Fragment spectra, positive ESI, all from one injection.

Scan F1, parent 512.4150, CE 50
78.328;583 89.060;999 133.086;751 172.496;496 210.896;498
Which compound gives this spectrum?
Tentatively Dodecylheptaglycol, CCCCCCCCCCCCOCCOCCOCCOCCOCCOCCOCCO or a related isomer (C26H54O8, [M+NH4]+). (p = 0.51). Eluted at 4.7 min.
Possible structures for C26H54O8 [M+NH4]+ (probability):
  Dodecylheptaglycol, CCCCCCCCCCCCOCCOCCOCCOCCOCCOCCOCCO (0.37)
  not listed (0.63)
Annotated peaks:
  89.060: C4H9O2+
  133.086: C6H13O3+

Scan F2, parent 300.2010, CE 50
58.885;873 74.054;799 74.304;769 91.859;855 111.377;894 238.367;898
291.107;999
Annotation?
Tentative composition C12H30NO7+. A better scan would help confirm this. Some main peaks are unassigned, so the spectrum may be mixed. Eluted at 4.7 min.

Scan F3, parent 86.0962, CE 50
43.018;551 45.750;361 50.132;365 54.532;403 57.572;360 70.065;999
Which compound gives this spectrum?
Composition C5H12N+; not identified further. May be an in-source fragment. Some main peaks are unassigned, so the spectrum may be mixed. Eluted at 4.7 min.

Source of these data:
Source: Homo sapiens (uninfected)
Instrument: Thermo Orbitrap Exploris 240
Time: 8 h
Material: red blood cells
Dose: 41 µM
Health: uninfected
Sample: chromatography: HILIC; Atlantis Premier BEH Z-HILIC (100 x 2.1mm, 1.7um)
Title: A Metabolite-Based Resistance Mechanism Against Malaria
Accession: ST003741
